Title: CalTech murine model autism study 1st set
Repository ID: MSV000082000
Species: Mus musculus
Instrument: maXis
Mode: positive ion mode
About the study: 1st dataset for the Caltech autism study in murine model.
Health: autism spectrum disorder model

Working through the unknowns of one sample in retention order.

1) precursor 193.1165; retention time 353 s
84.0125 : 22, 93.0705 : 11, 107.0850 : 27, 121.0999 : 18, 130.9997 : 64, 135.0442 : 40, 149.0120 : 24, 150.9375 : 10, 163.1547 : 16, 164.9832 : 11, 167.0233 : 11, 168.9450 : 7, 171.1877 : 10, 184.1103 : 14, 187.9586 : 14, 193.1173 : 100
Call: No formula scored well. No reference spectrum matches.

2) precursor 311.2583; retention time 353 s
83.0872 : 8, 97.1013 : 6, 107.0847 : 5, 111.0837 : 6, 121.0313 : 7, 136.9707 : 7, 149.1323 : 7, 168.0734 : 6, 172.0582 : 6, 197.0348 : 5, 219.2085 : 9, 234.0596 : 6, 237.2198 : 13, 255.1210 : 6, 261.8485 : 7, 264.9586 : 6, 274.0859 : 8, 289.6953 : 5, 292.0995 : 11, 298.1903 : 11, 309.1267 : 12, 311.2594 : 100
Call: Fragments with one fitting formula: 149.1323 C11H17+, 107.0847 C8H11+, 97.1013 C7H13+. No formula scored well. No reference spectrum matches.

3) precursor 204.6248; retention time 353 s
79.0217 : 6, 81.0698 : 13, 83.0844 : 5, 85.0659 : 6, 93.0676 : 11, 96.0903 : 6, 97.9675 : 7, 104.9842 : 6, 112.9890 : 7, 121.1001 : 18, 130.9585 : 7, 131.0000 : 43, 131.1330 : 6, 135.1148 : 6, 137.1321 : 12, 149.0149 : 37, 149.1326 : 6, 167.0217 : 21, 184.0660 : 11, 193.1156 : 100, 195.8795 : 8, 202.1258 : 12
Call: No formula scored well. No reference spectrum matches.

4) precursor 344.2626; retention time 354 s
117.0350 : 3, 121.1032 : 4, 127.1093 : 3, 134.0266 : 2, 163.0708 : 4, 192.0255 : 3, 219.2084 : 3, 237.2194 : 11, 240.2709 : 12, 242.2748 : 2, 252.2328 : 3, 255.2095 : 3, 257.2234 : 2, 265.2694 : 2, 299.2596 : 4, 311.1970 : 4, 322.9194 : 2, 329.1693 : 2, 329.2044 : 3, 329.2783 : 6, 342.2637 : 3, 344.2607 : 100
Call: No formula scored well. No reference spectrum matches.

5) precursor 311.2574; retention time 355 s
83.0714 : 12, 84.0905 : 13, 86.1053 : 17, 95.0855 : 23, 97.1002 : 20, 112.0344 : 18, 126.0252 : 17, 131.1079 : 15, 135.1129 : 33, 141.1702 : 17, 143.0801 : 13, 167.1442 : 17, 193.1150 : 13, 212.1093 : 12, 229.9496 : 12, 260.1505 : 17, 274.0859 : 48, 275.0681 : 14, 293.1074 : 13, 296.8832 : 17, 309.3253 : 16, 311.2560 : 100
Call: Best ion formula, uncertain: C19H35O3+. Some main peaks are unassigned, so the spectrum may be mixed.

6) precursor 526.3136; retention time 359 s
88.0386 : 20 = C3H6NO2+, 98.9860 : 3, 104.1060 : 8 = C5H14NO+, 106.0485 : 13 = C3H8NO3+, 109.0985 : 3, 155.0093 : 11 = C3H8O5P+, 173.0181 : 10, 184.0720 : 12 = C5H15NO4P+, 242.0457 : 3, 267.2695 : 3, 285.2803 : 3, 341.3060 : 100 = C21H41O3+, 342.3107 : 21, 343.3072 : 5, 354.2983 : 10 = C21H40NO3+, 355.3031 : 4, 421.2674 : 18 = C21H42O6P+, 508.3028 : 21 = C24H47NO8P+ (H2O lost), 509.3067 : 3, 524.3752 : 11, 526.3127 : 38 = C24H49NO9P+ precursor
Call: Probably LPS 18:0, C24H48NO9P, as [M+H]+. Confidence 0.76.

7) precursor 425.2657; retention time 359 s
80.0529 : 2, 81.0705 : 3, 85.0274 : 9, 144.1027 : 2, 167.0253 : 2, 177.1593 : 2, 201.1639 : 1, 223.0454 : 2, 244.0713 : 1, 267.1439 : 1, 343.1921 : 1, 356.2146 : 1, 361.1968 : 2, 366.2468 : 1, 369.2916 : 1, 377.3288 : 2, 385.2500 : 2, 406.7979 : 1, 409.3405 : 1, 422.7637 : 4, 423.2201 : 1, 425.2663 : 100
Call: Best ion formula, uncertain: C25H38NaO4+. This ion alone may not settle the call.

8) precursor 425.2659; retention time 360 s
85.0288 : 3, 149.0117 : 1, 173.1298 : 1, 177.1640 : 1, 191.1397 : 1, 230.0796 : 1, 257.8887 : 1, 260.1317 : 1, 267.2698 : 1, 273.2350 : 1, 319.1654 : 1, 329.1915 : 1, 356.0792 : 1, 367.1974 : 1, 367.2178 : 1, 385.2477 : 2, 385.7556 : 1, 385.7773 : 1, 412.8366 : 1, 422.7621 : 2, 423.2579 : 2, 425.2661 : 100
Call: Best ion formula, uncertain: C25H38NaO4+. This ion alone may not settle the call.

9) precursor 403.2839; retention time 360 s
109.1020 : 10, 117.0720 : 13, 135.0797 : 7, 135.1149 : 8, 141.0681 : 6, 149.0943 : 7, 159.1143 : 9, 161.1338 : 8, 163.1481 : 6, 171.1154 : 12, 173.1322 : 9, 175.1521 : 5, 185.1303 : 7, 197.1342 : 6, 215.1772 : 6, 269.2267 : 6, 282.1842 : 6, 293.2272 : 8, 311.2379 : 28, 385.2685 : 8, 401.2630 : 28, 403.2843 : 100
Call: Best ion formula, uncertain: C25H39O4+. This scan alone may not settle the call.

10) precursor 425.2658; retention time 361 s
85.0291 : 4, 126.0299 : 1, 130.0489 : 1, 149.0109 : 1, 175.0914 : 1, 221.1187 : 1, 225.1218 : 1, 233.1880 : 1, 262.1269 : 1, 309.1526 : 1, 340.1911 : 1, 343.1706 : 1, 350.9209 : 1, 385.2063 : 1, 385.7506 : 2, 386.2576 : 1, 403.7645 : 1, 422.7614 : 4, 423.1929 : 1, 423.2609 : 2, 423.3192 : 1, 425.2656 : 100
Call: Best ion formula, uncertain: C25H38NaO4+. This ion alone may not settle the call.

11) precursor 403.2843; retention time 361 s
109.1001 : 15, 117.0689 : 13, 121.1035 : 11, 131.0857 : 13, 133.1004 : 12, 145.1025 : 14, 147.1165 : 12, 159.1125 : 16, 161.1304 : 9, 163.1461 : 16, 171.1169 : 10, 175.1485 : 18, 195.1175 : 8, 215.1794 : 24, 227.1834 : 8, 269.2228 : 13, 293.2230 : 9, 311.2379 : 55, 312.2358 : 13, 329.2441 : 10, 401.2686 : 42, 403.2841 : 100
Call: Best ion formula, uncertain: C25H39O4+.

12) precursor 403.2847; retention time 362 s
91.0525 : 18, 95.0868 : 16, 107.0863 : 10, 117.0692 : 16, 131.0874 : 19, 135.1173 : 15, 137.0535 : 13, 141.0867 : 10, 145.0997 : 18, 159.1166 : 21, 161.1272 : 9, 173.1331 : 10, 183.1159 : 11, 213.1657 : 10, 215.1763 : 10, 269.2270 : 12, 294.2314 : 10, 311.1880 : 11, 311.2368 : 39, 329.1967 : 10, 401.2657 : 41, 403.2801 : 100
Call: Best ion formula, uncertain: C25H39O4+.

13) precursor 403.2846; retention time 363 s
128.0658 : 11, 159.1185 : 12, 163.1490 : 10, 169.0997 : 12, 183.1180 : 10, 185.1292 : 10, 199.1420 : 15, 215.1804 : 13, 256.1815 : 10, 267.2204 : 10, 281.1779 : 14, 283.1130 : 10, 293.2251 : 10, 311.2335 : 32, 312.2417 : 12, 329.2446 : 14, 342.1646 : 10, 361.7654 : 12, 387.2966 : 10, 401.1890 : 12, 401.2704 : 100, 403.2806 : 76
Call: Best ion formula, uncertain: C25H39O4+. This scan alone may not settle the call.

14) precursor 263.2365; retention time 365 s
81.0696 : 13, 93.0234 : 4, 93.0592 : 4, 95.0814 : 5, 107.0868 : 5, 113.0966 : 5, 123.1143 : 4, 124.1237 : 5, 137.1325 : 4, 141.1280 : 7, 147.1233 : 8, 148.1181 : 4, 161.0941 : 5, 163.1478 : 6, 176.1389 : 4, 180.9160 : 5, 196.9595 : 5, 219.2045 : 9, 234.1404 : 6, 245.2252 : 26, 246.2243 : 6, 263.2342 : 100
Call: Ion formula C18H31O+; adduct and structure open. Possibly formed in the source.

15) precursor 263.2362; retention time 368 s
79.0532 : 2 = C6H7+, 81.0698 : 11 = C6H9+, 91.0541 : 2 = C7H7+, 93.0712 : 2, 95.0864 : 8, 97.1063 : 4, 109.1008 : 4 = C8H13+, 121.1021 : 4, 123.0799 : 2 = C8H11O+, 123.1189 : 3, 135.1239 : 3, 141.1281 : 2, 147.1171 : 4 = C11H15+, 151.1445 : 3, 163.1456 : 4, 165.1614 : 4, 176.1489 : 2, 179.1867 : 3, 208.1736 : 2, 221.1880 : 2 = C15H25O+ (C3H6 lost), 245.2264 : 19 = C18H29+ (H2O lost), 263.2363 : 100 = C18H31O+ precursor
Call: Ion formula C18H31O+; adduct and structure open. Class: Fatty Acyls. This scan alone may not settle the call. Confidence 0.97.
